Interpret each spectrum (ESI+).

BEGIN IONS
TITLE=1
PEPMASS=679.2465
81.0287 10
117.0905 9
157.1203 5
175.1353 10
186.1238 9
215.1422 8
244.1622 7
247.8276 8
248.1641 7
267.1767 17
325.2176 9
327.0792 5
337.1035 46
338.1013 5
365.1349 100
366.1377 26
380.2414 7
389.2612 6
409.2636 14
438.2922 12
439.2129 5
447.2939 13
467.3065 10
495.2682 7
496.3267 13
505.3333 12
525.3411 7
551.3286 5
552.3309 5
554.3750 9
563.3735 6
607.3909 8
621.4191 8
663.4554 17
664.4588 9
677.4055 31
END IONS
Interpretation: Best ion formula, uncertain: C35H35N8O5S+. Observed at 10.4 min.

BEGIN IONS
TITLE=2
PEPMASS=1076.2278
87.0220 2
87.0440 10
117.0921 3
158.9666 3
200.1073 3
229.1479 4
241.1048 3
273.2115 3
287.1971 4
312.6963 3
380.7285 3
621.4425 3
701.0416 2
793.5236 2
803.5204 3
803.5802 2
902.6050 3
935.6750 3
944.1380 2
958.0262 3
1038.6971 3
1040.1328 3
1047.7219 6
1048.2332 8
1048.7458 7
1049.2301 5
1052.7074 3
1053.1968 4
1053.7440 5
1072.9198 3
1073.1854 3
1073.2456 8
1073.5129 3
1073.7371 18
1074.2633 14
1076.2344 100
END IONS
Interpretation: Precursor loses CO to 1048.2332. Low-mass fragments fit 87.0440 C4H7O2+. Observed at 10.7 min.

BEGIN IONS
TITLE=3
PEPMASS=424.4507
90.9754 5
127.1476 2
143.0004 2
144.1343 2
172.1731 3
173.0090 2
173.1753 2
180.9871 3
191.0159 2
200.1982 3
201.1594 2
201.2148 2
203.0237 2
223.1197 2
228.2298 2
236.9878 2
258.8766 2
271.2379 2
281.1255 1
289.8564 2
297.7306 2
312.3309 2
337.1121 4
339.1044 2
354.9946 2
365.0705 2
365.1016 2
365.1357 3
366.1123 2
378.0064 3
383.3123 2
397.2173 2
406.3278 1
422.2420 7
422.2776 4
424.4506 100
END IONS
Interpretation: Best ion formula, uncertain: C28H58NO+. This scan alone may not settle the call. Observed at 10.0 min.

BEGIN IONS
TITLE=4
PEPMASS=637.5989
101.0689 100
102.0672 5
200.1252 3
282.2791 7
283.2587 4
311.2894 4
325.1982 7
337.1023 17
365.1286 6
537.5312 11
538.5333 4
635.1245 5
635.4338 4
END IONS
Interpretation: Likely inorganic or metal-containing ion. This scan alone may not settle the call. (p = 0.78). Observed at 10.5 min.

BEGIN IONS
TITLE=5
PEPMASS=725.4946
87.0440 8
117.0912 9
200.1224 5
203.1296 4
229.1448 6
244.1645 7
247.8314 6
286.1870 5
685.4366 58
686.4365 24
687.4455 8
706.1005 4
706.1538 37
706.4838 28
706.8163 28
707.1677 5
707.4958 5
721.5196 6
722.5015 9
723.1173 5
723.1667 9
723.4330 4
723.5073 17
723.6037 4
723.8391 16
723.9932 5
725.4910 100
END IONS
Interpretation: Low-mass fragments fit 117.0912 C6H13O2+, 87.0440 C4H7O2+. Observed at 10.7 min.

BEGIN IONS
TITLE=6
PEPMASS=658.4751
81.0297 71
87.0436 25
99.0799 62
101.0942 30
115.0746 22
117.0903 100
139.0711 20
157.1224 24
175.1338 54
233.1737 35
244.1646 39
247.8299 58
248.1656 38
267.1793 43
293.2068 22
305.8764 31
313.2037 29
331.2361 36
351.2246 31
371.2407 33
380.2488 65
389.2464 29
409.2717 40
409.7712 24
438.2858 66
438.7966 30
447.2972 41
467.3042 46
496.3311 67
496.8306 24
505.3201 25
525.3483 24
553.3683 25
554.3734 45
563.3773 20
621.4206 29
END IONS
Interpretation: Low-mass fragments fit 157.1224 C9H17O2+, 87.0436 C4H7O2+. Observed at 10.0 min.

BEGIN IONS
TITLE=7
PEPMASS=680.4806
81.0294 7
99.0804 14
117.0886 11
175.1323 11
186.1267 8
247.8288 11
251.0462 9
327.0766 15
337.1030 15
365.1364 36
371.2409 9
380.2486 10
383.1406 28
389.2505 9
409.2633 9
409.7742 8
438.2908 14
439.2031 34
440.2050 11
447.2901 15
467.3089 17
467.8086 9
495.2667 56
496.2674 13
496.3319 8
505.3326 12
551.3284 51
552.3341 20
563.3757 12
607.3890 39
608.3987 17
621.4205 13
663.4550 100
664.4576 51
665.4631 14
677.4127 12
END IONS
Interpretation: [M+NH4]+ of C42H63O4P, probably Tris(2,4-di-tert-butylphenyl)phosphate, CC(C)(C)c1ccc(OP(=O)(Oc2ccc(C(C)(C)C)cc2C(C)(C)C)Oc2ccc(C(C)(C)C)cc2C(C)(C)C)c(C(C)(C)C)c1. Likely class: Organic phosphoric acids and derivatives. (p = 0.79). Observed at 10.3 min.
Chance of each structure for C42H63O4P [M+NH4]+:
Tris(2,4-di-tert-butylphenyl)phosphate, CC(C)(C)c1ccc(OP(=O)(Oc2ccc(C(C)(C)C)cc2C(C)(C)C)Oc2ccc(C(C)(C)C)cc2C(C)(C)C)c(C(C)(C)C)c1 (79%)
something else (21%)
Peak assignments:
664.4576 = C42H65O4P+•
663.4550 = C42H64O4P+ (loss of NH3)
608.3987 = C38H57O4P+•
607.3890 = C38H56O4P+ (loss of C4H11N)
551.3284 = C34H48O4P+
495.2667 = C30H40O4P+
439.2031 = C26H32O4P+
383.1406 = C22H24O4P+
327.0766 = C18H16O4P+
251.0462 = C12H12O4P+
186.1267 = C13H16N+
99.0804 = C6H11O+

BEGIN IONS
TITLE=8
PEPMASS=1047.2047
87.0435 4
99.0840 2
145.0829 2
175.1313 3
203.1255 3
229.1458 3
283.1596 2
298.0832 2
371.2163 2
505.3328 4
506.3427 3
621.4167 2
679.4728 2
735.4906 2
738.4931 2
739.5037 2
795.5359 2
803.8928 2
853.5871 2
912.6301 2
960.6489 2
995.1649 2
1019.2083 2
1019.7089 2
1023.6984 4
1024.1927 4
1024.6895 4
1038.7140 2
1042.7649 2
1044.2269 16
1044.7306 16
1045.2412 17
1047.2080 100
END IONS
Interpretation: Precursor loses CO to 1019.2083. Low-mass fragments fit 87.0435 C4H7O2+. Observed at 10.5 min.

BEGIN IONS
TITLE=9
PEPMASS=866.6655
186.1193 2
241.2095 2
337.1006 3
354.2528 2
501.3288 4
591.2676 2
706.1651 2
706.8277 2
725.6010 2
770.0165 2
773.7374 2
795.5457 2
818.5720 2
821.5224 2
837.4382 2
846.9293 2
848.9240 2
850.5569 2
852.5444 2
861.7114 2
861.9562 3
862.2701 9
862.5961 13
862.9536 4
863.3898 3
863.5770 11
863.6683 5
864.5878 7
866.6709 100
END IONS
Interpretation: Best ion formula, uncertain: C48H93NNaO10+. This ion alone may not settle the call. Observed at 10.6 min.

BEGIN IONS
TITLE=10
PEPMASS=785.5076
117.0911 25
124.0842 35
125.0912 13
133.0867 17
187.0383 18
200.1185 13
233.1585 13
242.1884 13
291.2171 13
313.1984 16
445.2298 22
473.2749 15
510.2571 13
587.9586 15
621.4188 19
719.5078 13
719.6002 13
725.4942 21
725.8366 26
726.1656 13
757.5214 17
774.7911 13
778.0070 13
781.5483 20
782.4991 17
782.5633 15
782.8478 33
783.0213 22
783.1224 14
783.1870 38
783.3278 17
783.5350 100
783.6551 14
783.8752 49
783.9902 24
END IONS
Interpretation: Low-mass fragments fit 133.0867 C6H13O3+, 117.0911 C6H13O2+. Often a marker: 133.0867 (polyethylene glycol unit); isomers are possible. Observed at 10.8 min.

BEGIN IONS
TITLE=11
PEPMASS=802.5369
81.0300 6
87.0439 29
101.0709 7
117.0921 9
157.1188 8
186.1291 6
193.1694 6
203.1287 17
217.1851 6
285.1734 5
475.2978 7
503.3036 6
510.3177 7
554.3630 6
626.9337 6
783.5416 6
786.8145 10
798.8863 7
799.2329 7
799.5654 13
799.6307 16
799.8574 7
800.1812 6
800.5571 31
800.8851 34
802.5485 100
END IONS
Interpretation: Low-mass fragments fit 101.0709 C4H9N2O+, 87.0439 C4H7O2+. Observed at 10.2 min.

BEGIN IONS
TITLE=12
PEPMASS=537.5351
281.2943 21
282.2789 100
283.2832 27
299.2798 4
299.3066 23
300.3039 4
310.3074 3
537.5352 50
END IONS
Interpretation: [M+H]+ of C34H68N2O2; a weak lead is N-[2-(hexadecanoylamino)ethyl]hexadecanamide, CCCCCCCCCCCCCCCC(=O)NCCNC(=O)CCCCCCCCCCCCCCC or something close to it. This scan alone may not settle the call. (p = 0.70). Observed at 10.4 min.
Chance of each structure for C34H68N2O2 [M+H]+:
N-[2-(hexadecanoylamino)ethyl]hexadecanamide, CCCCCCCCCCCCCCCC(=O)NCCNC(=O)CCCCCCCCCCCCCCC (70%)
something else (30%)
Peak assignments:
537.5352 = C34H69N2O2+ precursor
299.3066 = C18H39N2O+
282.2789 = C18H36NO+
281.2943 = C18H37N2+

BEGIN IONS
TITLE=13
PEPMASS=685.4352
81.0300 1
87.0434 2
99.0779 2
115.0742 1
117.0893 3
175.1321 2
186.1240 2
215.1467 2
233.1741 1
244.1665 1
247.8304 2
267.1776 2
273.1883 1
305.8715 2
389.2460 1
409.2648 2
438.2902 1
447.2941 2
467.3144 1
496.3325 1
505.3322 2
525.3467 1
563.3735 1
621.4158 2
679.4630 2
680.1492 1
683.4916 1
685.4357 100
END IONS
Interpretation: Best ion formula, uncertain: C42H63NaO4P+. This ion alone may not settle the call. Observed at 10.3 min.

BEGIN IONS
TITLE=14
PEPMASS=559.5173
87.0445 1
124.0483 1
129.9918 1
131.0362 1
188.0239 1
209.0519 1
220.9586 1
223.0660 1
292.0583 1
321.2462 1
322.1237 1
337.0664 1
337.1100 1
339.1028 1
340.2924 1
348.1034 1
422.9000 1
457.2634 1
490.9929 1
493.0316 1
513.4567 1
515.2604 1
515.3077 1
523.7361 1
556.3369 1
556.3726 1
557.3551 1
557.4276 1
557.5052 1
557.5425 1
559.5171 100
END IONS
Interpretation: Best ion formula, uncertain: C34H68N2NaO2+. This ion alone may not settle the call. Observed at 10.4 min.

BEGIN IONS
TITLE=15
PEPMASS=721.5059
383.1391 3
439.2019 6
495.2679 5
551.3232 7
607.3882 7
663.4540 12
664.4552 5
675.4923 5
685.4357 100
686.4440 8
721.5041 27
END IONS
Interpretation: Best ion formula, uncertain: C44H70N2O4P+. This ion alone may not settle the call. Much of the strong signal is not assigned to this ion. Observed at 10.3 min.

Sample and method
Organism or sample type: Homo sapiens
Instrument: maXis
Material: feces
Dataset: Danone fermentation study
